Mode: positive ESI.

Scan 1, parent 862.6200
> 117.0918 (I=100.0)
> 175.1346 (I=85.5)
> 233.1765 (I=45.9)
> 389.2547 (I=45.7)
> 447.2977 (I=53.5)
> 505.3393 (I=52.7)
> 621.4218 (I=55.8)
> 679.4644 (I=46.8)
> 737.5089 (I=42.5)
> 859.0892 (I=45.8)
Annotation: Unknown. RT = 10.3 min

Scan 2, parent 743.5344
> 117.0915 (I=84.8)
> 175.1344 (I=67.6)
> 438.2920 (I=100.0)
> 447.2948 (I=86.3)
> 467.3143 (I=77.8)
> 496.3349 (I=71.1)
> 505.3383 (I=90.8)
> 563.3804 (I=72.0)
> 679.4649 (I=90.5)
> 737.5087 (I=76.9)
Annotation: No confident match or formula. RT = 10.3 min

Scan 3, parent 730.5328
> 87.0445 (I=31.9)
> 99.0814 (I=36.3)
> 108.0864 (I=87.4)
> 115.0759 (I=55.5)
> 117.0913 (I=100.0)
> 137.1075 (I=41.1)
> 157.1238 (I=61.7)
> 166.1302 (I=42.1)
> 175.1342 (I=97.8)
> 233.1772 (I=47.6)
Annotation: Small ions: 137.1075 C8H13N2+, 87.0445 C4H7O2+. RT = 10.4 min

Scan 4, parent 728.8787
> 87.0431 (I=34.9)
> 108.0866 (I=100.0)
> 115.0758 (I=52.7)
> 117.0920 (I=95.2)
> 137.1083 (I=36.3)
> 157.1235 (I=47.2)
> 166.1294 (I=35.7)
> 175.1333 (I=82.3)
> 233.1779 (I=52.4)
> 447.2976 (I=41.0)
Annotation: Small ions: 137.1083 C8H13N2+, 117.0920 C6H13O2+, 87.0431 C4H7O2+. RT = 10.4 min

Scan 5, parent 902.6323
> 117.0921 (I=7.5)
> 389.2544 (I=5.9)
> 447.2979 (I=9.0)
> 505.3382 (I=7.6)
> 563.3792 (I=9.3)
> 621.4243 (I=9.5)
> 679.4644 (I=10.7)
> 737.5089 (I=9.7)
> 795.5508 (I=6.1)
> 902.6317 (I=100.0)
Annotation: Small ions: 117.0921 C6H13O2+. RT = 10.5 min

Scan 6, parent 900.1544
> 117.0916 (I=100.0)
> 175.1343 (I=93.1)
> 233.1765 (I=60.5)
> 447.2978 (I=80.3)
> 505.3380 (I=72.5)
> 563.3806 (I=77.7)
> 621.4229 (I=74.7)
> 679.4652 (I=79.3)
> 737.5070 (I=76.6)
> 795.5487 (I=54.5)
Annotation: Not annotated. RT = 10.5 min

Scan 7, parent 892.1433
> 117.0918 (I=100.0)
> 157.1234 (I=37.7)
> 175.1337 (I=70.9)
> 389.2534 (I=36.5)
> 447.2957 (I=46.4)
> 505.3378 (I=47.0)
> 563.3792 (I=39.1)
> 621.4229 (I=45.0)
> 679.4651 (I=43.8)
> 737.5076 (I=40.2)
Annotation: Small ions: 157.1234 C9H17O2+. RT = 10.5 min

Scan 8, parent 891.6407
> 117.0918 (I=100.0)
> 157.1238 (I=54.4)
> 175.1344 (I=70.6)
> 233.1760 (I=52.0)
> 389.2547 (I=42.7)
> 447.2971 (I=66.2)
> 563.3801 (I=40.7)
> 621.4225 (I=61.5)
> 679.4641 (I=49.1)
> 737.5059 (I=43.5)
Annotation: No confident match or formula. RT = 10.6 min

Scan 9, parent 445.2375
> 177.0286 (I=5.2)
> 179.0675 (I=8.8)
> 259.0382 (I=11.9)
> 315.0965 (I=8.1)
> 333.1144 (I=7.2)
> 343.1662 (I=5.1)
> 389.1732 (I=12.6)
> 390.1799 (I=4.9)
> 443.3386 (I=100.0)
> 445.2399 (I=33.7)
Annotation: Tentative composition C20H39NaO7P+. This scan alone may not settle the call. Much of the strong signal is not assigned to this ion. RT = 10.6 min

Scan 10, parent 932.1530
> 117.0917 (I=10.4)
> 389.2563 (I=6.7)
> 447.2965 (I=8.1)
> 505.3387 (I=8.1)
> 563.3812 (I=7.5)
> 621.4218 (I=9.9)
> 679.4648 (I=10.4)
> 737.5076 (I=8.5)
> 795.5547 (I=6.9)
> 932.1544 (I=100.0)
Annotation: Unassigned. RT = 10.8 min

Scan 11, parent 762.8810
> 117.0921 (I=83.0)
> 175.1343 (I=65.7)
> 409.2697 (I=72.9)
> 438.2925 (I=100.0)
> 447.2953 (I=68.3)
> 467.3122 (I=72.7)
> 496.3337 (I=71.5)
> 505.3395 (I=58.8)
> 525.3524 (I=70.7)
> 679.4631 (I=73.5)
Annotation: Small ions: 117.0921 C6H13O2+. RT = 10.8 min

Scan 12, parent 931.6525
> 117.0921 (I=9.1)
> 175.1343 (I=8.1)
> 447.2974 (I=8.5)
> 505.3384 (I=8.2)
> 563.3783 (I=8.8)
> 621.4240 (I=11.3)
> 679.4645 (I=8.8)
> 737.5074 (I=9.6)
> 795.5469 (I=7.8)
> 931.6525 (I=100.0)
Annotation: Small ions: 117.0921 C6H13O2+. RT = 10.8 min

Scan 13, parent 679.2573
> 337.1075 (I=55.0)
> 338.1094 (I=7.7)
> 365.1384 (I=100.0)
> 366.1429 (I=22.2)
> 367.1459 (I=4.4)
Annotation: Ranked ion formulas (unconfirmed): C40H39O10+, score 0.23. RT = 10.8 min

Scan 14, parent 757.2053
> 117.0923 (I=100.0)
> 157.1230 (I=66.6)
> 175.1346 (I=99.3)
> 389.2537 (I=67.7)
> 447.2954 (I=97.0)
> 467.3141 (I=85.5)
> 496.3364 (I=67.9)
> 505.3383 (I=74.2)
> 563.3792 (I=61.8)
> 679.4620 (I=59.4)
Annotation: Small ions: 117.0923 C6H13O2+. RT = 10.9 min

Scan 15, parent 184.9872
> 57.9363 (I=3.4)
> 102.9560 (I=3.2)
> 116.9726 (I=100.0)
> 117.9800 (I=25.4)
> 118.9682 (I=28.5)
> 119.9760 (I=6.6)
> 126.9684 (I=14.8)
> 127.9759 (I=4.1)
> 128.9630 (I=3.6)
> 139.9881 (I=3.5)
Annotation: Likely inorganic or metal-containing ion. Confidence 0.80. RT = 10.9 min

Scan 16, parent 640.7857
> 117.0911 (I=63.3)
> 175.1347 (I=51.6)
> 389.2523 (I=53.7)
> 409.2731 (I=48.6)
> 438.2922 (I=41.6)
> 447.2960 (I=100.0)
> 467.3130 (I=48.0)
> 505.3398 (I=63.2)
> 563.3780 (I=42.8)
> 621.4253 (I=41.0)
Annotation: Not annotated. RT = 11.0 min

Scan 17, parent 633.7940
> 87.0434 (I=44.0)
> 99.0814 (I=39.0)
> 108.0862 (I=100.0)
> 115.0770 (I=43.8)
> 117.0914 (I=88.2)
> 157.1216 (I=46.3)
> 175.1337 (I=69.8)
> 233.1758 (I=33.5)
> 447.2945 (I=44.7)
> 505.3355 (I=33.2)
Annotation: Small ions: 87.0434 C4H7O2+. RT = 11.0 min

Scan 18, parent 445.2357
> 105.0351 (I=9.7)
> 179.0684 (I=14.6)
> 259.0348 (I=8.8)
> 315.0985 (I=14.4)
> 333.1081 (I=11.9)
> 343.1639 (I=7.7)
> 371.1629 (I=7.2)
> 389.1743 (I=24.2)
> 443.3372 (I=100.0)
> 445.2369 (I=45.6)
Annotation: Tentative composition C20H39NaO7P+. This scan alone may not settle the call. Much of the strong signal is not assigned to this ion. RT = 11.1 min

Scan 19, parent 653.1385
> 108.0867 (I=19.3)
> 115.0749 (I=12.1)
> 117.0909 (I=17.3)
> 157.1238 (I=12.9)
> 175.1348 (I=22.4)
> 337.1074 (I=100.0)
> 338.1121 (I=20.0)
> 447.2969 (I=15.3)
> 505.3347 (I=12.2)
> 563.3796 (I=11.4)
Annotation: Unknown. RT = 11.3 min

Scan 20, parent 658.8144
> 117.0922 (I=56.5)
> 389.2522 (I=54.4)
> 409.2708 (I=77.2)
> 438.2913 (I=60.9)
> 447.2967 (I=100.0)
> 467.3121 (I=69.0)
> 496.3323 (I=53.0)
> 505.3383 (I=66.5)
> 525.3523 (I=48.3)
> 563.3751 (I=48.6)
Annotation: Small ions: 117.0922 C6H13O2+. RT = 11.3 min

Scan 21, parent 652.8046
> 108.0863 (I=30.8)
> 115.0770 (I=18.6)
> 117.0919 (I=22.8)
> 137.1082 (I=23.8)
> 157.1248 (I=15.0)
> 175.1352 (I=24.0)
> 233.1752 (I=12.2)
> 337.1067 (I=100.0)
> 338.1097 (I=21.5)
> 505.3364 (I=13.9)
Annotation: Small ions: 137.1082 C8H13N2+. RT = 11.3 min

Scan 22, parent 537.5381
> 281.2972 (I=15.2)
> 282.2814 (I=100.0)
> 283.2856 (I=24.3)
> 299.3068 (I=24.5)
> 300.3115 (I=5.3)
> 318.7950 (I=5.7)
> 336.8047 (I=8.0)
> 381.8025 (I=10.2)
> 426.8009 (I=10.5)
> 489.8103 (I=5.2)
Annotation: Composition C34H69N2O2+; not identified further. RT = 11.3 min

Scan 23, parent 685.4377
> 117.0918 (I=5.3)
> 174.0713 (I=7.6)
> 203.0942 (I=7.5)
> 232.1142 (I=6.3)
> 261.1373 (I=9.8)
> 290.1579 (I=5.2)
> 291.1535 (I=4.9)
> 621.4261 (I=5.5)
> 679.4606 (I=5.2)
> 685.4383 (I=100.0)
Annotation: Tentative composition C42H63NaO4P+. Another ion of the same compound would help confirm this. RT = 11.4 min

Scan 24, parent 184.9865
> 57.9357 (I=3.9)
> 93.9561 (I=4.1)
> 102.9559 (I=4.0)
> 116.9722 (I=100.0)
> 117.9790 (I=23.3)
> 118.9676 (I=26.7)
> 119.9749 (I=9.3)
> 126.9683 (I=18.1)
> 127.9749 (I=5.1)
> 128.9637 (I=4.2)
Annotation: Likely inorganic or metal-containing ion. Confidence 0.80. RT = 11.4 min

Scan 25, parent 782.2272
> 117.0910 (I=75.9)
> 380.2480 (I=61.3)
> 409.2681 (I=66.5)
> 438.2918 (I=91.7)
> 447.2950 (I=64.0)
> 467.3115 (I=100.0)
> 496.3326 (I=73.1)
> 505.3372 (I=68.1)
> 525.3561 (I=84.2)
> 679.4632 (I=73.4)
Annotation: Unassigned. RT = 11.6 min

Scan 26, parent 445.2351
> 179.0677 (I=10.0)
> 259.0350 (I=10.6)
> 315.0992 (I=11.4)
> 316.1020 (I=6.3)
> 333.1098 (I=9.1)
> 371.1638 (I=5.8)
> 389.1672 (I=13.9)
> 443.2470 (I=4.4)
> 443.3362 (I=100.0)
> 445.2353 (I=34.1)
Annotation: Tentative composition C20H39NaO7P+. Another ion of the same compound would help confirm this. Much of the strong signal is not assigned to this ion. RT = 11.6 min

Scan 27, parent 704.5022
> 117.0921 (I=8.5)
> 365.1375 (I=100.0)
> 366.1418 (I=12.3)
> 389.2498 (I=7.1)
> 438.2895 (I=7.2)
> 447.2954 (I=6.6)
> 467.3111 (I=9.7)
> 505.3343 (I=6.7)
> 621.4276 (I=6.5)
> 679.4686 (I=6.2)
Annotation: Ranked ion formulas (unconfirmed): C41H71NO6P+, score 0.09. Small ions: 117.0921 C6H13O2+. RT = 11.8 min

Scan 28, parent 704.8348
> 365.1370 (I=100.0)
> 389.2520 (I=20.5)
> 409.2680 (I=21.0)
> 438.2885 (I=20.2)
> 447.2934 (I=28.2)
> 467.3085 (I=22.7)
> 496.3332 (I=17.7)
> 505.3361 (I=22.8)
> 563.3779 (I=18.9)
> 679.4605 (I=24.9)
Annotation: Unassigned. RT = 11.8 min

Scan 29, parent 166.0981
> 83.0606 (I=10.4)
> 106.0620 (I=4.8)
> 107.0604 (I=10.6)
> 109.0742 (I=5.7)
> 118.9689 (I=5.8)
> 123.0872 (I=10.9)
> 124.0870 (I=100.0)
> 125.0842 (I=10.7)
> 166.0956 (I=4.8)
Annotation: Fragments: 124.0870 C6H10N3+, 109.0742 C6H9N2+, 107.0604 C6H7N2+, 83.0606 C4H7N2+. Likely formula C8H11N3O ([M+H]+, ion C8H12N3O+). Confidence 0.86. RT = 12.1 min.
Ranked candidates for C8H11N3O [M+H]+: N-(2,5-dimethylpyrimidin-4-yl)acetamide, CC(=O)Nc1nc(C)ncc1C (in silico): 0.09; CC(=O)Nc1cnc(C)nc1C (in silico): 0.04; CC(=O)Nc1nc(C)cnc1C (in silico): 0.04; other: 0.83

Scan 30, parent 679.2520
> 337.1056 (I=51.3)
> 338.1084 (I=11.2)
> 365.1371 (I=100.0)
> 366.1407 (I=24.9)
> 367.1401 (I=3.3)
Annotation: Ranked ion formulas (unconfirmed): C40H39O10+, score 0.14. RT = 12.1 min

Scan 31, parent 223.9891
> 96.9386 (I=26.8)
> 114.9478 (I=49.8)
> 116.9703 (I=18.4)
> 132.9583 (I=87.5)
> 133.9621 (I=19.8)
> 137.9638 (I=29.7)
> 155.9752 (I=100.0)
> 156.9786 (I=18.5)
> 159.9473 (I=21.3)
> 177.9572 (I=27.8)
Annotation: Likely inorganic or metal-containing ion. Confidence 0.80. RT = 12.2 min

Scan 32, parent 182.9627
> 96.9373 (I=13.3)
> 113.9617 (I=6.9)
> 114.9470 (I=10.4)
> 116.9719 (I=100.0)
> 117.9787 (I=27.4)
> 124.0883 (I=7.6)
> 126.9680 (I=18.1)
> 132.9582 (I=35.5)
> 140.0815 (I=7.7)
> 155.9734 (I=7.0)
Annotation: Likely inorganic or metal-containing ion. Confidence 0.80. RT = 12.2 min

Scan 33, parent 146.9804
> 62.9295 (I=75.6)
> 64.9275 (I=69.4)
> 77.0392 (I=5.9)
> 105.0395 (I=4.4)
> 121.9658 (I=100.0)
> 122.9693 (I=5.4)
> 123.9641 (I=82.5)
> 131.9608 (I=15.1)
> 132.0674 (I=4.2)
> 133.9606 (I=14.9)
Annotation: Likely inorganic or metal-containing ion. Confidence 0.80. RT = 12.2 min

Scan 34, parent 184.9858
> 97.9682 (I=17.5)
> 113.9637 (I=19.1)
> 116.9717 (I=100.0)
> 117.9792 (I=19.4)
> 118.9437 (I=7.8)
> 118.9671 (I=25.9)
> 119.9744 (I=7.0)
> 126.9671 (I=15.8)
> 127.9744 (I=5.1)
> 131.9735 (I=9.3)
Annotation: Likely inorganic or metal-containing ion. Confidence 0.80. RT = 12.2 min

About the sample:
Organism or sample type: Homo sapiens
Acquired on: maXis
Study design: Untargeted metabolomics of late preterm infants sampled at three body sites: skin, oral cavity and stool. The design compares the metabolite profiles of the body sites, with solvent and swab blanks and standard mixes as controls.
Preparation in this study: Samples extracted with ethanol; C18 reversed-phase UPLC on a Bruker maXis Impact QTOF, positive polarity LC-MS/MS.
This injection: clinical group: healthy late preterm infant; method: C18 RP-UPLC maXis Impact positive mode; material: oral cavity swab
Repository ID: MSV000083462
